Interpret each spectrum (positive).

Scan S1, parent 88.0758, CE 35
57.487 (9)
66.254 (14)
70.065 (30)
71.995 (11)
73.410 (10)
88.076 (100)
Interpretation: Composition C4H10NO+; not identified further. This scan alone may not settle the call. RT = 7 s

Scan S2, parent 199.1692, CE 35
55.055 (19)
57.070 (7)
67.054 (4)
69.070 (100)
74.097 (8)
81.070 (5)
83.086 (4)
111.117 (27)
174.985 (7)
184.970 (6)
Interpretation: C12H23O2+; most likely C12H22O2 as [M+H]+. No structure assigned. (p = 0.87). RT = 7 s.
Assigned peaks: m/z 55.055 C4H7+ loss of C8H16O2 | m/z 57.070 C4H9+ loss of C8H14O2 | m/z 67.054 C5H7+ loss of C7H16O2 | m/z 69.070 C5H9+ loss of C7H14O2 | m/z 81.070 C6H9+ loss of C6H14O2 | m/z 83.086 C6H11+ loss of C6H12O2 | m/z 111.117 C8H15+ loss of C4H8O2

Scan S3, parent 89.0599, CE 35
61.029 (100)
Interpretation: Tentatively Ethyl acetate, CCOC(C)=O or a related isomer (C4H8O2, [M+H]+). (p = 0.51). RT = 16 s.
Assigned peaks: m/z 61.029 C2H5O2+ loss of C2H4
Chance of each structure for C4H8O2 [M+H]+: Ethyl acetate, CCOC(C)=O, p=48% | something else, p=52%

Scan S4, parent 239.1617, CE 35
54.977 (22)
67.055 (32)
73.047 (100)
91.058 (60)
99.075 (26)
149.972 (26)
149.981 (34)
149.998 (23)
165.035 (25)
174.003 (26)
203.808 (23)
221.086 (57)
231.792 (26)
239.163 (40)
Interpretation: Likely siloxane background ion. (p = 0.95) The spectrum may be mixed. RT = 15 s

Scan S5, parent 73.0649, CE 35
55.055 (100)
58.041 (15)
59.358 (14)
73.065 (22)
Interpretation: C4H9O+; most likely C4H8O as [M+H]+. No structure assigned. Likely class: Organooxygen compounds. (p = 0.95). RT = 9 s.
Assigned peaks: m/z 55.055 C4H7+ loss of H2O | m/z 73.065 C4H9O+ precursor
Chance of each structure for C4H8O [M+H]+: Butanone, CCC(C)=O, p=47% | 2-methylpropanal, CC(C)C=O, p=11% | something else, p=42%

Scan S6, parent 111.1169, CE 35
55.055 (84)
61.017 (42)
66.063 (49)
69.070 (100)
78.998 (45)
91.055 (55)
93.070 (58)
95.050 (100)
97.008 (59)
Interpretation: Composition C8H15+; not identified further. Some main peaks are unassigned, so the spectrum may be mixed. RT = 9 s

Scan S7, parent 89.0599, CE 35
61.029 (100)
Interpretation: Composition C4H9O2+; not identified further. (p = 0.90). RT = 10 s.
Assigned peaks: m/z 61.029 C2H5O2+ loss of C2H4
Chance of each structure for C4H8O2 [M+H]+: Ethyl acetate, CCOC(C)=O, p=16% | something else, p=84%

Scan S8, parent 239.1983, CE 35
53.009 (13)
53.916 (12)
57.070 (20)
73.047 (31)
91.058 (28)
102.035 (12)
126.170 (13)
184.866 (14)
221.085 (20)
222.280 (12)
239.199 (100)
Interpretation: Likely siloxane background ion. This scan alone may not settle the call. (p = 0.93). RT = 10 s

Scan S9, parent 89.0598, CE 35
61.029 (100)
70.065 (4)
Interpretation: Tentatively Ethyl acetate, CCOC(C)=O or a related isomer (C4H8O2, [M+H]+). (p = 0.51). RT = 5 s.
Assigned peaks: m/z 61.029 C2H5O2+ loss of C2H4
Chance of each structure for C4H8O2 [M+H]+: Ethyl acetate, CCOC(C)=O, p=48% | something else, p=52%

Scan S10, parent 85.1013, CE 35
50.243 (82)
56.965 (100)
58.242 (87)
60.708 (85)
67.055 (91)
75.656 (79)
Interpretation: Tentative composition C6H13+. Some main peaks are unassigned, so the spectrum may be mixed. The spectrum may be mixed. RT = 11 s

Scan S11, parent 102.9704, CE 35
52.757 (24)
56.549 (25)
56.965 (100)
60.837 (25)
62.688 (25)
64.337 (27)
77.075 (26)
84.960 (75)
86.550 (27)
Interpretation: Likely inorganic or metal-containing ion. This scan alone may not settle the call. (p = 0.78). RT = 14 s

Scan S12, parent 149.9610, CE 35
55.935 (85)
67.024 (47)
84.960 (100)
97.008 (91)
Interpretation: Likely inorganic or metal-containing ion. This scan alone may not settle the call. (p = 0.78). RT = 8 s

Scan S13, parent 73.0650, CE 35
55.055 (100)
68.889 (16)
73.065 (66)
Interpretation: Composition C4H9O+; not identified further. (p = 0.99). RT = 14 s.
Assigned peaks: m/z 55.055 C4H7+ loss of H2O | m/z 73.065 C4H9O+ precursor
Chance of each structure for C4H8O [M+H]+: 2-methylpropanal, CC(C)C=O, p=14% | Butanone, CCC(C)=O, p=7% | something else, p=79%

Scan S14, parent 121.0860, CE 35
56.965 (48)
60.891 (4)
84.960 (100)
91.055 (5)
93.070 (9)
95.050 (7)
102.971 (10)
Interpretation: Composition C5H13O3+; not identified further. This ion alone may not settle the call. Some main peaks are unassigned, so the spectrum may be mixed. The spectrum may be mixed. RT = 13 s

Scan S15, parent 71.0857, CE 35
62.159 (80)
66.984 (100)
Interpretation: Composition C5H11+; not identified further. May be an in-source fragment. Some main peaks are unassigned, so the spectrum may be mixed. RT = 6 s

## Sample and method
Source: Vibrio cholerae
MS platform: Thermo Fusion Orbitrap
Strain: N16961 background
Material: bacterial cells
Method: rp pos
This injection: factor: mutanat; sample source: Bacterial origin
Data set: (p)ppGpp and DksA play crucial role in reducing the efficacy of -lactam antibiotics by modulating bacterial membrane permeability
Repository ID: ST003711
